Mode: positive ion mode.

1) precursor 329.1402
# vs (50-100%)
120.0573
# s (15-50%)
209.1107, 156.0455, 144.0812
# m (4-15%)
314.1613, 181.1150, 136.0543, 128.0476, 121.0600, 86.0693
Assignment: Fragments with one fitting formula: 144.0812 C10H10N+. RT 2.3 min.

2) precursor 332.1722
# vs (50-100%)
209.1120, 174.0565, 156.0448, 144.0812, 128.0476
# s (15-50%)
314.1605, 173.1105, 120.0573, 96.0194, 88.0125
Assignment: Neutral losses: H2O to 314.1605. Fragments with one fitting formula: 144.0812 C10H10N+. RT 2.3 min.

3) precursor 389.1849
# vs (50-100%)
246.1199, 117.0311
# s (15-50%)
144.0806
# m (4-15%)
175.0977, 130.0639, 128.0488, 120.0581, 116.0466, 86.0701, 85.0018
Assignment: Fragments with one fitting formula: 144.0806 C10H10N+, 128.0488 C9H6N+. RT 2.3 min.

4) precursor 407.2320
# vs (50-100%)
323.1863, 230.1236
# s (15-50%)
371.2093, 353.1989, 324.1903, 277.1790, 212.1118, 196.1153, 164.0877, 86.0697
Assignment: Neutral losses: 2 H2O to 371.2093, 3 H2O to 353.1989. RT 2.3 min.

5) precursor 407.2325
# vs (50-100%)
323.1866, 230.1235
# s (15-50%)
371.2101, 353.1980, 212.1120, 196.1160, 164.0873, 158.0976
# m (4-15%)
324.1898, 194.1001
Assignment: Neutral losses: 2 H2O to 371.2101. RT 2.4 min.

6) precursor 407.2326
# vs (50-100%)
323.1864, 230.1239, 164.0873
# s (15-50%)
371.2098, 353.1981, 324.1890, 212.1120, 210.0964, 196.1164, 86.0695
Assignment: Neutral losses: 2 H2O to 371.2098. RT 2.5 min.

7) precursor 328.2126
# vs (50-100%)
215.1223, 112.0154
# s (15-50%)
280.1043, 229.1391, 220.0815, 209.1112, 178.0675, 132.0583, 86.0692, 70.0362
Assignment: Not annotated. RT 2.5 min.

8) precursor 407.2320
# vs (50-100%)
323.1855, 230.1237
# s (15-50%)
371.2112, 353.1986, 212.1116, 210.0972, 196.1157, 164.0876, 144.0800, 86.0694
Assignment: Neutral losses: 2 H2O to 371.2112, 3 H2O to 353.1986. Fragments with one fitting formula: 144.0800 C10H10N+. RT 2.5 min.

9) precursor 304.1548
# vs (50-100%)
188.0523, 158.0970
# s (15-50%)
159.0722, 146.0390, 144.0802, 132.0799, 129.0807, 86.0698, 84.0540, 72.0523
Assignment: Neutral losses: C6H10O4 to 158.0970. Fragments with one fitting formula: 158.0970 C11H12N+, 144.0802 C10H10N+, 132.0799 C9H10N+. RT 2.5 min.

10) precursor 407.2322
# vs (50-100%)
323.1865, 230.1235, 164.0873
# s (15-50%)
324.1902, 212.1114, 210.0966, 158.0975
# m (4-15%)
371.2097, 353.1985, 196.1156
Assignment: Neutral losses: 2 H2O to 371.2097, 3 H2O to 353.1985. RT 2.6 min.

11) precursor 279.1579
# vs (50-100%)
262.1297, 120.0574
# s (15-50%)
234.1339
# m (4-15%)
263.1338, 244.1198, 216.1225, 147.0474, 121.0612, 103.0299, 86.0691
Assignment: Tentative formulas, best first: C12H27N2OS2+ (59% of fragment height). Neutral losses: NH3 to 262.1297. RT 2.6 min.

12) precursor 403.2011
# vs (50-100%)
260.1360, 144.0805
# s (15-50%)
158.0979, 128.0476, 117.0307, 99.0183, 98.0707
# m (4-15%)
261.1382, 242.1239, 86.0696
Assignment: Fragments with one fitting formula: 144.0805 C10H10N+, 99.0183 C3H3N2O2+, 98.0707 C4H8N3+. RT 2.7 min.

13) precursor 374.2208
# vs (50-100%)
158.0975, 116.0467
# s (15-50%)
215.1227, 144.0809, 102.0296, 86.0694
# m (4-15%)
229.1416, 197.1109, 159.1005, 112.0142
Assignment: Fragments with one fitting formula: 144.0809 C10H10N+. RT 2.7 min.

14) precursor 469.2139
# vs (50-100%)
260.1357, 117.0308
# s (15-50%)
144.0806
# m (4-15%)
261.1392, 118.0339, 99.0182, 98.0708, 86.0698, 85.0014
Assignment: Fragments with one fitting formula: 144.0806 C10H10N+, 99.0182 C3H3N2O2+, 98.0708 C4H8N3+. RT 2.7 min.

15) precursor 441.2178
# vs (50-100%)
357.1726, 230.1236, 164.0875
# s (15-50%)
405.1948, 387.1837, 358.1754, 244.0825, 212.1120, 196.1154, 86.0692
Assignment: Neutral losses: 2 H2O to 405.1948, 3 H2O to 387.1837. RT 2.7 min.

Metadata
Sample origin: Tricholoma murrillianum
Instrument: impact HD
Study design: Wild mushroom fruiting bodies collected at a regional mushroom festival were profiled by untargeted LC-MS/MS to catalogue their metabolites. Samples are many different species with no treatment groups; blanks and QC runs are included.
Sample: material: mushroom fruiting body tissue; extract: methanol; setting: wild collected, mushroom festival, rural
Dataset: Mount Pisgah Mushrooms 2019 Samples
